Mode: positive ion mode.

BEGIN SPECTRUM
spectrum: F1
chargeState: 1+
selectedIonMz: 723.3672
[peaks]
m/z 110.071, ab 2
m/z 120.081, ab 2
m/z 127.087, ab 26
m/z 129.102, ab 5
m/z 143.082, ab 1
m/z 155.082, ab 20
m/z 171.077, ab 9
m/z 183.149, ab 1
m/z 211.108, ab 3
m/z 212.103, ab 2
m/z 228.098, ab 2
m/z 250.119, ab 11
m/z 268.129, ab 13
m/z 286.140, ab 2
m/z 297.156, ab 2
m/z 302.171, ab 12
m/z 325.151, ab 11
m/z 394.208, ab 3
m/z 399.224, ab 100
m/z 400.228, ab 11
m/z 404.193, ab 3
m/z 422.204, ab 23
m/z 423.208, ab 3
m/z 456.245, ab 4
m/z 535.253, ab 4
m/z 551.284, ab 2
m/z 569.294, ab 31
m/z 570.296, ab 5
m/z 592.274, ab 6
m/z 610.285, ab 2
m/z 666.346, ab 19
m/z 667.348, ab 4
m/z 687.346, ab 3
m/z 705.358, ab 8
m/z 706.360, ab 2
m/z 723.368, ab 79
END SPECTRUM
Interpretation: Low-mass fragments fit 171.077 C7H11N2O3+, 155.082 C7H11N2O2+, 127.087 C6H11N2O+. Candidate ion formulas, none certain: C32H51N8O11+ (score 0.18, explains 97%). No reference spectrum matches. RT 2.4 min.

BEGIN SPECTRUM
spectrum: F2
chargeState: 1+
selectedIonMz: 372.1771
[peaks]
m/z 102.055, ab 3
m/z 127.087, ab 1
m/z 129.066, ab 6, assignment C5H9N2O2+
m/z 130.050, ab 4, assignment C5H8NO3+
m/z 132.102, ab 100, assignment C6H14NO2+
m/z 133.105, ab 4
m/z 155.082, ab 2
m/z 167.082, ab 8, assignment C8H11N2O2+
m/z 195.077, ab 28, assignment C9H11N2O3+
m/z 196.080, ab 1
m/z 197.129, ab 5, assignment C10H17N2O2+
m/z 211.181, ab 2
m/z 213.087, ab 25, assignment C9H13N2O4+
m/z 214.091, ab 1
m/z 223.071, ab 2
m/z 241.082, ab 25, assignment C10H13N2O5+
m/z 242.086, ab 2
m/z 243.134, ab 14, assignment C11H19N2O4+
m/z 308.161, ab 3
m/z 354.166, ab 2
END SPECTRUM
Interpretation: Likely formula C16H25N3O7 ([M+H]+, ion C16H26N3O7+). RT 2.3 min.
Structure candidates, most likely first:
Glu-Glu-Ile, CCC(C)C(NC(=O)C(CCC(=O)O)NC(=O)C(N)CCC(=O)O)C(=O)O as [M+H-H2O]+: 5%
Glu-Glu-Leu, CC(C)CC(NC(=O)C(CCC(=O)O)NC(=O)C(N)CCC(=O)O)C(=O)O as [M+H-H2O]+: 4%
CCC(C)C(NC(=O)C(CCC(=O)O)NC(=O)C1CCC(=O)N1)C(=O)O as [M+H]+ (in silico): 4%
something else: 87%

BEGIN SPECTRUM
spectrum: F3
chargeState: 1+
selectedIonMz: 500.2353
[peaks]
m/z 101.071, ab 46, assignment C4H9N2O+
m/z 102.055, ab 16, assignment C4H8NO2+
m/z 110.071, ab 23, assignment C5H8N3+
m/z 116.071, ab 16, assignment C5H10NO2+
m/z 120.081, ab 15, assignment C8H10N+
m/z 127.087, ab 9, assignment C6H11N2O+
m/z 129.102, ab 61
m/z 130.050, ab 13, assignment C5H8NO3+
m/z 130.086, ab 9, assignment C6H12NO2+
m/z 132.102, ab 12, assignment C6H14NO2+
m/z 136.076, ab 15, assignment C8H10NO+
m/z 143.118, ab 9, assignment C7H15N2O+
m/z 147.113, ab 23, assignment C6H15N2O2+
m/z 155.082, ab 15, assignment C7H11N2O2+
m/z 156.077, ab 12, assignment C6H10N3O2+
m/z 169.134, ab 10, assignment C9H17N2O+
m/z 173.129, ab 25, assignment C8H17N2O2+
m/z 175.119, ab 9, assignment C6H15N4O2+
m/z 183.149, ab 21, assignment C10H19N2O+
m/z 195.076, ab 12, assignment C9H11N2O3+
m/z 197.129, ab 58, assignment C10H17N2O2+
m/z 201.123, ab 10, assignment C9H17N2O3+
m/z 211.144, ab 28, assignment C11H19N2O2+
m/z 213.087, ab 20, assignment C9H13N2O4+
m/z 229.155, ab 14, assignment C11H21N2O3+
m/z 241.082, ab 44, assignment C10H13N2O5+
m/z 242.150, ab 24, assignment C11H20N3O3+
m/z 243.134, ab 48, assignment C11H19N2O4+
m/z 254.114, ab 12, assignment C11H16N3O4+
m/z 258.109, ab 11, assignment C10H16N3O5+
m/z 270.109, ab 14, assignment C11H16N3O5+
m/z 343.235, ab 11, assignment C16H31N4O4+
m/z 369.141, ab 48, assignment C15H21N4O7+
m/z 419.193, ab 11, assignment C20H27N4O6+
m/z 456.319, ab 100
m/z 457.322, ab 14
END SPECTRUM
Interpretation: Tentative composition C21H34N5O9+. RT 2.2 min.

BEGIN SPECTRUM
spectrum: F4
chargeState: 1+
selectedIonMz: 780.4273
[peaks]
m/z 127.087, ab 8, assignment C6H11N2O+
m/z 129.102, ab 7
m/z 155.082, ab 11, assignment C7H11N2O2+
m/z 169.134, ab 9, assignment C9H17N2O+
m/z 171.077, ab 5, assignment C7H11N2O3+
m/z 197.129, ab 9, assignment C10H17N2O2+
m/z 238.119, ab 9, assignment C11H16N3O3+
m/z 254.150, ab 17, assignment C12H20N3O3+
m/z 256.130, ab 9, assignment C11H18N3O4+
m/z 272.161, ab 28, assignment C12H22N3O4+
m/z 295.140, ab 4, assignment C13H19N4O4+
m/z 313.151, ab 4
m/z 329.182, ab 21
m/z 337.188, ab 4
m/z 394.210, ab 4, assignment C19H24N9O+
m/z 412.220, ab 5
m/z 424.257, ab 4
m/z 430.232, ab 4
m/z 434.240, ab 14
m/z 452.251, ab 18
m/z 481.278, ab 12
m/z 491.262, ab 32
m/z 509.272, ab 41
m/z 510.275, ab 8
m/z 527.283, ab 37, assignment C23H39N6O8+
m/z 566.292, ab 5
m/z 584.305, ab 81, assignment C25H42N7O9+
m/z 585.307, ab 14
m/z 677.399, ab 15, assignment C32H53N8O8+
m/z 683.374, ab 7, assignment C30H51N8O10+
m/z 687.383, ab 6, assignment C33H51N8O8+
m/z 693.357, ab 8, assignment C31H49N8O10+
m/z 705.394, ab 24, assignment C33H53N8O9+
m/z 706.399, ab 5
m/z 762.416, ab 5, assignment C35H56N9O10+
m/z 780.428, ab 100, assignment C35H58N9O11+ precursor
END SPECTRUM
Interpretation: Tentative composition C35H58N9O11+. RT 2.2 min.

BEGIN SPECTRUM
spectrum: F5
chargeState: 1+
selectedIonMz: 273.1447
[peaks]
m/z 109.076, ab 7, assignment C6H9N2+
m/z 113.071, ab 7, assignment C5H9N2O+
m/z 114.055, ab 1
m/z 114.079, ab 2
m/z 114.091, ab 12, assignment C6H12NO+
m/z 128.107, ab 2
m/z 130.065, ab 1
m/z 132.102, ab 9, assignment C6H14NO2+
m/z 137.071, ab 8, assignment C7H9N2O+
m/z 139.123, ab 4
m/z 141.066, ab 5, assignment C6H9N2O2+
m/z 142.086, ab 27, assignment C7H12NO2+
m/z 150.128, ab 2
m/z 155.082, ab 26, assignment C7H11N2O2+
m/z 160.043, ab 1
m/z 165.139, ab 6, assignment C10H17N2+
m/z 167.154, ab 3
m/z 174.113, ab 3
m/z 182.118, ab 2
m/z 209.129, ab 2
m/z 211.144, ab 100, assignment C11H19N2O2+
m/z 212.148, ab 5
m/z 229.155, ab 14, assignment C11H21N2O3+
m/z 230.159, ab 1
m/z 255.113, ab 9
m/z 255.143, ab 1
m/z 273.145, ab 2, assignment C12H21N2O5+ precursor
END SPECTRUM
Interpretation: Likely formula C12H20N2O5 ([M+H]+, ion C12H21N2O5+). Likely class: Carboxylic acids and derivatives. RT 2.3 min.

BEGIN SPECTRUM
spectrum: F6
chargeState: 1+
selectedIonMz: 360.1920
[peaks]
m/z 104.053, ab 7
m/z 120.081, ab 2
m/z 126.055, ab 8, assignment C6H8NO2+
m/z 132.102, ab 2
m/z 133.032, ab 6
m/z 150.058, ab 20
m/z 166.086, ab 3
m/z 167.118, ab 3
m/z 183.113, ab 13, assignment C9H15N2O2+
m/z 195.113, ab 7, assignment C10H15N2O2+
m/z 201.123, ab 2
m/z 211.108, ab 1
m/z 213.123, ab 2
m/z 263.139, ab 100, assignment C14H19N2O3+
m/z 264.143, ab 7
m/z 360.192, ab 53, assignment C19H26N3O4+ precursor
END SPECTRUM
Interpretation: [M+H]+ of C19H25N3O4; a weak lead is Pro-Pro-Phe, O=C(O)C(Cc1ccccc1)NC(=O)C1CCCN1C(=O)C1CCCN1 or something close to it. Likely class: Polypeptides. RT 2.2 min.
Structure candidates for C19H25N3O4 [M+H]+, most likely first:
Pro-Pro-Phe, O=C(O)C(Cc1ccccc1)NC(=O)C1CCCN1C(=O)C1CCCN1: 51%
Pro-Phe-Pro, O=C(NC(Cc1ccccc1)C(=O)N1CCCC1C(=O)O)C1CCCN1: 7%
Phe-Pro-Pro, NC(Cc1ccccc1)C(=O)N1CCCC1C(=O)N1CCCC1C(=O)O: 3%
something else: 39%

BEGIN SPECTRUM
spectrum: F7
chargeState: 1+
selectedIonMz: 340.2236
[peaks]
m/z 100.076, ab 2
m/z 129.102, ab 1
m/z 130.086, ab 1
m/z 167.154, ab 100, assignment C10H19N2+
m/z 168.158, ab 5
m/z 195.149, ab 90, assignment C11H19N2O+
m/z 196.153, ab 6
m/z 197.165, ab 1
m/z 208.108, ab 3
m/z 223.144, ab 93, assignment C12H19N2O2+
m/z 224.148, ab 6
m/z 241.155, ab 1
m/z 243.135, ab 2
m/z 243.171, ab 30, assignment C12H23N2O3+
m/z 244.174, ab 2
m/z 340.223, ab 29, assignment C17H30N3O4+ precursor
END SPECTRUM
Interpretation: Tentative composition C17H30N3O4+. RT 2.2 min.

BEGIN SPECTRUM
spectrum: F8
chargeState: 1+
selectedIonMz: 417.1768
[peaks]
m/z 110.071, ab 10, assignment C5H8N3+
m/z 120.081, ab 6, assignment C8H10N+
m/z 127.087, ab 8, assignment C6H11N2O+
m/z 129.102, ab 16
m/z 130.065, ab 24, assignment C9H8N+
m/z 132.102, ab 9, assignment C6H14NO2+
m/z 133.086, ab 64, assignment C6H13O3+
m/z 134.089, ab 7
m/z 150.058, ab 10
m/z 153.102, ab 7, assignment C8H13N2O+
m/z 155.082, ab 38, assignment C7H11N2O2+
m/z 156.077, ab 11, assignment C6H10N3O2+
m/z 159.092, ab 27, assignment C10H11N2+
m/z 170.060, ab 88, assignment C11H8NO+
m/z 171.064, ab 8
m/z 177.112, ab 23, assignment C8H17O4+
m/z 201.106, ab 13
m/z 229.101, ab 12, assignment C18H13+
m/z 231.098, ab 100, assignment C9H15N2O5+
m/z 231.171, ab 6
m/z 232.101, ab 7
m/z 239.118, ab 9, assignment C15H15N2O+
m/z 243.134, ab 6, assignment C11H19N2O4+
m/z 256.145, ab 10, assignment C15H18N3O+
m/z 263.142, ab 7
m/z 267.113, ab 10, assignment C16H15N2O2+
m/z 268.166, ab 15
m/z 269.077, ab 10, assignment C11H13N2O6+
m/z 284.140, ab 6, assignment C16H18N3O2+
m/z 303.130, ab 8, assignment C11H19N4O6+
m/z 349.085, ab 15
m/z 371.228, ab 22
m/z 372.231, ab 8
m/z 399.065, ab 5
m/z 400.151, ab 27, assignment C20H22N3O6+
m/z 417.177, ab 9, assignment C20H25N4O6+ precursor
END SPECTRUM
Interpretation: [M+H]+ of C20H24N4O6; a weak lead is NC(Cc1c[nH]c2ccccc12)C(=O)N1CCCC1C(=O)NC(CC(=O)O)C(=O)O or something close to it. Likely class: Carboxylic acids and derivatives. RT 2.2 min.
Structure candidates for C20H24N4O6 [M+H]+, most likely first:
NC(Cc1c[nH]c2ccccc12)C(=O)N1CCCC1C(=O)NC(CC(=O)O)C(=O)O: 37%
something else: 63%

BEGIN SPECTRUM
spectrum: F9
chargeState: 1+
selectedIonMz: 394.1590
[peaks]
m/z 102.055, ab 2
m/z 110.071, ab 6, assignment C5H8N3+
m/z 116.071, ab 4, assignment C5H10NO2+
m/z 120.081, ab 9, assignment C8H10N+
m/z 129.102, ab 11
m/z 136.076, ab 3
m/z 156.077, ab 2
m/z 166.086, ab 7, assignment C9H12NO2+
m/z 183.113, ab 5, assignment C9H15N2O2+
m/z 201.124, ab 10, assignment C9H17N2O3+
m/z 207.124, ab 2
m/z 215.139, ab 3
m/z 235.069, ab 9, assignment C9H12N2NaO4+
m/z 235.119, ab 6
m/z 235.156, ab 3
m/z 243.134, ab 2
m/z 245.104, ab 2
m/z 263.064, ab 25, assignment C10H12N2NaO5+
m/z 263.114, ab 6
m/z 267.079, ab 13
m/z 268.083, ab 3
m/z 281.075, ab 87, assignment C10H14N2NaO6+
m/z 281.161, ab 2
m/z 282.078, ab 5
m/z 283.074, ab 4
m/z 285.090, ab 15
m/z 286.093, ab 5
m/z 311.069, ab 64
m/z 312.072, ab 22
m/z 329.080, ab 73
m/z 330.083, ab 28
m/z 331.084, ab 4
m/z 349.206, ab 2
m/z 352.095, ab 6
m/z 376.199, ab 5
m/z 394.159, ab 100, assignment C16H25N3NaO7+ precursor
END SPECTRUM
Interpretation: Tentative composition C16H25N3NaO7+. RT 2.3 min.

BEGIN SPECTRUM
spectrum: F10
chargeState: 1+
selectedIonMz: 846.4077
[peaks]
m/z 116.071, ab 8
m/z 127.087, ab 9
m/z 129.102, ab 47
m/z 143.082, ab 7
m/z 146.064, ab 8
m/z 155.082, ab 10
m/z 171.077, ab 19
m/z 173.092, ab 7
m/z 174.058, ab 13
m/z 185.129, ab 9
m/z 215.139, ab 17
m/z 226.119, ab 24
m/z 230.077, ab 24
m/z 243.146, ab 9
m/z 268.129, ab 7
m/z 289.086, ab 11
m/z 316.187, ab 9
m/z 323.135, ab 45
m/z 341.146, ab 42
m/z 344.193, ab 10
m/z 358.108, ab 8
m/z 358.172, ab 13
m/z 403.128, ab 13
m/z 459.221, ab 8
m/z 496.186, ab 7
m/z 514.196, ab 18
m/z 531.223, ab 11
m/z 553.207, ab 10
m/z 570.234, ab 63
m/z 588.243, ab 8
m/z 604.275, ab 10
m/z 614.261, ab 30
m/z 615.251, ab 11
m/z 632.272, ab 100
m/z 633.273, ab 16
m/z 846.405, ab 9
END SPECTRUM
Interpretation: Low-mass fragments fit 173.092 C7H13N2O3+, 171.077 C7H11N2O3+, 155.082 C7H11N2O2+, 143.082 C6H11N2O2+, 127.087 C6H11N2O+, 116.071 C5H10NO2+. Formula: undetermined. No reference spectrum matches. RT 2.3 min.

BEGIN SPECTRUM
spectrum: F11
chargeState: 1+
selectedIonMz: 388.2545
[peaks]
m/z 110.071, ab 5
m/z 114.091, ab 3
m/z 116.071, ab 9
m/z 120.081, ab 9
m/z 129.102, ab 28
m/z 130.050, ab 4
m/z 130.086, ab 4
m/z 131.070, ab 3
m/z 132.102, ab 10
m/z 133.086, ab 100, assignment C6H13O3+ (*CCOCCOCCO)
m/z 134.089, ab 4
m/z 136.076, ab 3
m/z 139.086, ab 3
m/z 144.066, ab 3
m/z 147.113, ab 4
m/z 148.061, ab 4
m/z 155.082, ab 4
m/z 156.077, ab 4
m/z 158.093, ab 8
m/z 162.076, ab 4, assignment C6H12NO4+
m/z 175.119, ab 4
m/z 177.112, ab 33, assignment C8H17O4+ (*CCOCCOCCOCCO)
m/z 178.116, ab 2
m/z 194.081, ab 15, assignment C10H12NO3+
m/z 195.085, ab 6
m/z 221.139, ab 4
m/z 230.103, ab 2
m/z 239.102, ab 3
m/z 239.149, ab 3
m/z 259.165, ab 3
m/z 275.124, ab 3
m/z 283.175, ab 4, assignment C12H27O7+ (*OCCOCCOCCOCCOCCOCCO)
m/z 327.201, ab 5, assignment C14H31O8+ (*OCCOCCOCCOCCOCCOCCOCCO)
m/z 371.182, ab 3
m/z 371.228, ab 23, assignment C16H35O9+
m/z 372.231, ab 3
END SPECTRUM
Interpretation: Likely Octaethylene glycol, OCCOCCOCCOCCOCCOCCOCCOCCO (C16H34O9, [M+NH4]+). A better scan would help confirm this. RT 2.2 min.
Structure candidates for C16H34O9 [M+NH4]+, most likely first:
Octaethylene glycol, OCCOCCOCCOCCOCCOCCOCCOCCO: 78%
something else: 22%

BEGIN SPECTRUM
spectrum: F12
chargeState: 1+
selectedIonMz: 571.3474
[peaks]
m/z 110.071, ab 4, assignment C5H8N3+
m/z 116.071, ab 5, assignment C5H10NO2+
m/z 127.087, ab 8, assignment C6H11N2O+
m/z 129.102, ab 96
m/z 130.050, ab 34, assignment C5H8NO3+
m/z 147.077, ab 100, assignment C5H11N2O3+
m/z 155.082, ab 14, assignment C7H11N2O2+
m/z 169.134, ab 13, assignment C9H17N2O+
m/z 185.165, ab 7, assignment C10H21N2O+
m/z 197.129, ab 9, assignment C10H17N2O2+
m/z 215.139, ab 5, assignment C10H19N2O3+
m/z 226.155, ab 12, assignment C11H20N3O2+
m/z 243.134, ab 8, assignment C11H19N2O4+
m/z 254.150, ab 13, assignment C12H20N3O3+
m/z 260.161, ab 62, assignment C11H22N3O4+
m/z 261.164, ab 4
m/z 266.150, ab 14, assignment C13H20N3O3+
m/z 272.161, ab 18, assignment C12H22N3O4+
m/z 284.161, ab 5, assignment C13H22N3O4+
m/z 294.145, ab 26, assignment C14H20N3O4+
m/z 312.155, ab 18, assignment C14H22N3O5+
m/z 326.172, ab 5, assignment C15H24N3O5+
m/z 329.182, ab 13, assignment C14H25N4O5+
m/z 339.169, ab 4
m/z 339.203, ab 18, assignment C16H27N4O4+
m/z 351.203, ab 4, assignment C17H27N4O4+
m/z 361.246, ab 6, assignment C16H33N4O5+
m/z 397.245, ab 22, assignment C19H33N4O5+
m/z 424.292, ab 22
m/z 425.241, ab 7
m/z 434.276, ab 14
m/z 450.272, ab 9, assignment C22H36N5O5+
m/z 452.287, ab 66, assignment C22H38N5O5+
m/z 453.290, ab 10
m/z 553.336, ab 6, assignment C26H45N6O7+
m/z 571.347, ab 39, assignment C26H47N6O8+ precursor
END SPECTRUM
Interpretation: Likely formula C26H46N6O8 ([M+H]+, ion C26H47N6O8+). Likely class: Macrolactams. A better scan would help confirm this. RT 2.2 min.

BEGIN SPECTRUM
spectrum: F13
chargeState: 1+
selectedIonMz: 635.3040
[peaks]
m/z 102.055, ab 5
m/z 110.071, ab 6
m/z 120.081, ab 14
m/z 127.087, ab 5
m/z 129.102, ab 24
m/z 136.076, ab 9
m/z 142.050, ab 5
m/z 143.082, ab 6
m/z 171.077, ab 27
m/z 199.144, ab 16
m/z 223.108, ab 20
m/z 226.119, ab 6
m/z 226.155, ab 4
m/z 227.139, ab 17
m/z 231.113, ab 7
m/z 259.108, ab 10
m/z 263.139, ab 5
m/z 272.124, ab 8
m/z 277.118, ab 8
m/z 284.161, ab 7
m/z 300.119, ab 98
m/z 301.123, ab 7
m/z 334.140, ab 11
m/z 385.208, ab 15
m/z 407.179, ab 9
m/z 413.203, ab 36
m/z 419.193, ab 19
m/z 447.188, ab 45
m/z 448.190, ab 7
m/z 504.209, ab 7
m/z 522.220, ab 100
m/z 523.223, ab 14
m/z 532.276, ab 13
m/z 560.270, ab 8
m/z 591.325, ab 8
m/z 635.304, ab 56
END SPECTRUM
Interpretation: Low-mass fragments fit 171.077 C7H11N2O3+, 143.082 C6H11N2O2+, 136.076 C8H10NO+, 127.087 C6H11N2O+, 120.081 C8H10N+, 110.071 C5H8N3+. Candidate ion formulas, none certain: C29H43N6O10+ (score 0.19, explains 96%). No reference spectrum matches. RT 2.3 min.

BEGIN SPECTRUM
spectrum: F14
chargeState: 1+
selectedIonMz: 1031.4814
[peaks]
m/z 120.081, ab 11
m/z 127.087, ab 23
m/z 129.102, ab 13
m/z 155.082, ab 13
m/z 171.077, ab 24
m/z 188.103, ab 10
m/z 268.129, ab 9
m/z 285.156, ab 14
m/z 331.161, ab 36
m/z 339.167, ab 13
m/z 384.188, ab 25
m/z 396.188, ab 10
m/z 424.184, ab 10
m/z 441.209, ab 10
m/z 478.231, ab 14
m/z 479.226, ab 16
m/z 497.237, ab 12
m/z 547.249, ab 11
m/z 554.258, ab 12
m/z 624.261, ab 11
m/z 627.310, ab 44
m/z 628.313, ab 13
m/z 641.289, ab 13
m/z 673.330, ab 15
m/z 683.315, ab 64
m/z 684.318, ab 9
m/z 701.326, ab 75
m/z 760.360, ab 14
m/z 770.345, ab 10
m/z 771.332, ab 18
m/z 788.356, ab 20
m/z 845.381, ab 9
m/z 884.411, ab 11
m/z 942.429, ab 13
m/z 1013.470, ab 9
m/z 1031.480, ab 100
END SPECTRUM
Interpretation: Neutral losses: H2O to 1013.470. Low-mass fragments fit 171.077 C7H11N2O3+, 155.082 C7H11N2O2+, 127.087 C6H11N2O+, 120.081 C8H10N+. Formula: undetermined. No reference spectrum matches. RT 2.3 min.

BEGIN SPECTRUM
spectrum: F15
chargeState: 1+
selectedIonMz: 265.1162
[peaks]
m/z 101.060, ab 6, assignment C5H9O2+
m/z 102.055, ab 1, assignment C4H8NO2+
m/z 107.049, ab 2, assignment C7H7O+
m/z 108.053, ab 1
m/z 110.071, ab 2
m/z 116.071, ab 2, assignment C5H10NO2+
m/z 120.081, ab 3, assignment C8H10N+
m/z 123.081, ab 2, assignment C8H11O+
m/z 128.107, ab 3, assignment C7H14NO+
m/z 129.066, ab 1, assignment C5H9N2O2+
m/z 129.102, ab 8
m/z 130.050, ab 2, assignment C5H8NO3+
m/z 130.065, ab 6, assignment C9H8N+
m/z 135.092, ab 2, assignment C8H11N2+
m/z 136.076, ab 7, assignment C8H10NO+
m/z 137.079, ab 7
m/z 137.096, ab 1, assignment C9H13O+
m/z 152.032, ab 22, assignment C5H7NNaO3+
m/z 156.077, ab 1
m/z 159.092, ab 4, assignment C10H11N2+
m/z 169.076, ab 2, assignment C11H9N2+
m/z 169.086, ab 2, assignment C9H13O3+
m/z 175.119, ab 3
m/z 191.126, ab 4
m/z 192.138, ab 2
m/z 195.969, ab 2
m/z 197.129, ab 4, assignment C10H17N2O2+
m/z 200.091, ab 4, assignment C9H14NO4+
m/z 217.119, ab 1, assignment C9H17N2O4+
m/z 218.137, ab 1
m/z 221.129, ab 1
m/z 225.124, ab 3, assignment C11H17N2O3+
m/z 226.155, ab 2
m/z 236.148, ab 4
m/z 247.133, ab 1
m/z 265.116, ab 100, assignment C11H18N2NaO4+ precursor
END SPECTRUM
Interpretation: Likely formula C11H18N2O4 ([M+Na]+, ion C11H18N2NaO4+). A better scan would help confirm this. RT 2.2 min.

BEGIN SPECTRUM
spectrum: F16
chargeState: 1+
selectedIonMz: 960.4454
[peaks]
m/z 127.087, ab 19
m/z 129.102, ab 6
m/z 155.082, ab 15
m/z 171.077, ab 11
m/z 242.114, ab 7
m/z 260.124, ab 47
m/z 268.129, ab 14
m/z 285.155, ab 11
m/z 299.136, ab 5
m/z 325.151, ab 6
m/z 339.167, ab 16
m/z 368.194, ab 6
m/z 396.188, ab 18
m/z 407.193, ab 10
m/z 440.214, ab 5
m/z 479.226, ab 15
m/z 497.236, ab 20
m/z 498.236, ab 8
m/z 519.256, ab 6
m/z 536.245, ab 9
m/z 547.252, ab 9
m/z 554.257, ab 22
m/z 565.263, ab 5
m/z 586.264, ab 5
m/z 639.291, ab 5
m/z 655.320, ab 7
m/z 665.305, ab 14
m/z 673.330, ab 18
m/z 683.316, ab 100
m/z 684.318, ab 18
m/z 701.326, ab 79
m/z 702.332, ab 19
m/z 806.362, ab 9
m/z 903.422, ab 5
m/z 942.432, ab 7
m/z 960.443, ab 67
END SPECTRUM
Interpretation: Low-mass fragments fit 171.077 C7H11N2O3+, 155.082 C7H11N2O2+, 127.087 C6H11N2O+. Formula: undetermined. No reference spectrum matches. RT 2.3 min.

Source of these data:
Sample origin: Pseudomonas sp. GV058
Acquired on: Q Exactive
Study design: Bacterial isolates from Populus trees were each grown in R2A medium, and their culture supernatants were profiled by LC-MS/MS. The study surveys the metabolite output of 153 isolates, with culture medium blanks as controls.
Sample metadata: strain: Pseudomonas sp. GV058; material: culture supernatant; extract: methanol-water (1:1); medium: R2A; method: C18 reverse phase, positive mode, Q Exactive
Data set: Populus trees 153 microbial isolates
Keywords: Populus tree, Plant-microbiome
